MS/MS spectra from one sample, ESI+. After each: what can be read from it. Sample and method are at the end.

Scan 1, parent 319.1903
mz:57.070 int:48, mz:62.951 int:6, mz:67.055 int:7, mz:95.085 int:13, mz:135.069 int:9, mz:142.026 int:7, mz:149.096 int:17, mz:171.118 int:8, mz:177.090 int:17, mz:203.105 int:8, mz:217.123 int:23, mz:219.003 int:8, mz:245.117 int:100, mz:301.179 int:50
Ion C19H27O4+, likely [M+H]+ of C19H26O4; structure open. (p = 0.84). It comes off at 7.0 min.
Peak formulas, by exact mass: 57.070: C4H9+; 67.055: C5H7+; 95.085: C7H11+; 149.096: C10H13O+; 177.090: C11H13O2+; 217.123: C14H17O2+; 245.117: C15H17O3+; 301.179: C19H25O3+

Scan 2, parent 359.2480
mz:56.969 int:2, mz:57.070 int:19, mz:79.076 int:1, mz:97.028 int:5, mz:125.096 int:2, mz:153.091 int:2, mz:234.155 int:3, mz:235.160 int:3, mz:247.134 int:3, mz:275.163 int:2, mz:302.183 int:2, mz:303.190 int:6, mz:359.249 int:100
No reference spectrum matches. Formula: undetermined. Small ions: 125.096 C8H13O+, 97.028 C5H5O2+. It comes off at 7.3 min.

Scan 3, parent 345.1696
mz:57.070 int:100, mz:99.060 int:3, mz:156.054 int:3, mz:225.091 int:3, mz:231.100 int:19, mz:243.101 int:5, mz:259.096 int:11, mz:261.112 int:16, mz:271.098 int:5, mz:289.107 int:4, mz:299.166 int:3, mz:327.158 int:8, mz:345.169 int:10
Ion C20H25O5+, likely [M+H]+ of C20H24O5; structure open. (p = 0.73). It comes off at 6.9 min.
Peak formulas, by exact mass: 57.070: C4H9+; 243.101: C15H15O3+; 259.096: C15H15O4+; 261.112: C15H17O4+; 327.158: C20H23O4+; 345.169: C20H25O5+ (precursor)

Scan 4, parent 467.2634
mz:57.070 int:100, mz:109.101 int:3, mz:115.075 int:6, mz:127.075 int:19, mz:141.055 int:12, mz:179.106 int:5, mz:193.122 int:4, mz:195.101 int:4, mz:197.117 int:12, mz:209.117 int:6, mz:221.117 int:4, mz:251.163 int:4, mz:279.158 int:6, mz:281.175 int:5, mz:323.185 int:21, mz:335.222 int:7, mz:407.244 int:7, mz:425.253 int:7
Best ion formula, uncertain: C25H39O8+. (p = 0.64). It comes off at 6.9 min.
Peak formulas, by exact mass: 57.070: C4H9+; 115.075: C6H11O2+; 127.075: C7H11O2+; 141.055: C7H9O3+; 179.106: C11H15O2+; 195.101: C11H15O3+; 197.117: C11H17O3+; 209.117: C12H17O3+; 279.158: C16H23O4+; 281.175: C16H25O4+; 323.185: C18H27O5+; 335.222: C20H31O4+; 407.244: C23H35O6+; 425.253: C23H37O7+

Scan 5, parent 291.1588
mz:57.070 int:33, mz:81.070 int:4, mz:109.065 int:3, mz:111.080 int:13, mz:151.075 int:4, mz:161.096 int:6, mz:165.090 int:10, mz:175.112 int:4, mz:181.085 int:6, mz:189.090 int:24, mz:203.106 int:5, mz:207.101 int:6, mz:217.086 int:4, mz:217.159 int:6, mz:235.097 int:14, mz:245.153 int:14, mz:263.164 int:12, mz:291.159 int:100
Ion C17H23O4+, likely [M+H]+ of C17H22O4; structure open. (p = 0.79). It comes off at 6.9 min.
Peak formulas, by exact mass: 57.070: C4H9+; 81.070: C6H9+; 109.065: C7H9O+; 111.080: C7H11O+; 151.075: C9H11O2+; 161.096: C11H13O+; 165.090: C10H13O2+; 175.112: C12H15O+; 181.085: C10H13O3+; 189.090: C12H13O2+; 203.106: C13H15O2+; 207.101: C12H15O3+; 217.086: C13H13O3+; 217.159: C15H21O+; 235.097: C13H15O4+; 245.153: C16H21O2+; 263.164: C16H23O3+; 291.159: C17H23O4+ (precursor)

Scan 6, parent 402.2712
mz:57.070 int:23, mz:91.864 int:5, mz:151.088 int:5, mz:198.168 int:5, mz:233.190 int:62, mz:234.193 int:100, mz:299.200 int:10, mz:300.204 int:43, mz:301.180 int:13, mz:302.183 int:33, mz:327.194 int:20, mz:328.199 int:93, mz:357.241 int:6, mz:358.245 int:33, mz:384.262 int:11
Best ion formula, uncertain: C25H37O4+. What was isolated is the M+1 isotope of that ion. It comes off at 7.1 min.

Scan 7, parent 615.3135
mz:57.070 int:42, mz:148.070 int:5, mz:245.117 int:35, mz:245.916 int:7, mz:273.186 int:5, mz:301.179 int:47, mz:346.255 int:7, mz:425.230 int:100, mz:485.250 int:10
Ion C32H48NaO10+, likely [M+Na]+ of C32H48O10; structure open. (p = 0.87). It comes off at 6.8 min.
Peak formulas, by exact mass: 57.070: C4H9+; 245.117: C15H17O3+; 301.179: C19H25O3+; 425.230: C24H34NaO5+; 485.250: C26H38NaO7+

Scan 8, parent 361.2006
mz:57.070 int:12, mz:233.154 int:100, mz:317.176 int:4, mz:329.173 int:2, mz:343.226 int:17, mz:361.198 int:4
Best ion formula, uncertain: C21H29O5+. (p = 0.89). It comes off at 6.7 min.
Peak formulas, by exact mass: 57.070: C4H9+; 233.154: C15H21O2+; 361.198: C21H29O5+ (precursor)

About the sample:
Source given for the study: environmental samples
MS platform: Q Exactive
Method: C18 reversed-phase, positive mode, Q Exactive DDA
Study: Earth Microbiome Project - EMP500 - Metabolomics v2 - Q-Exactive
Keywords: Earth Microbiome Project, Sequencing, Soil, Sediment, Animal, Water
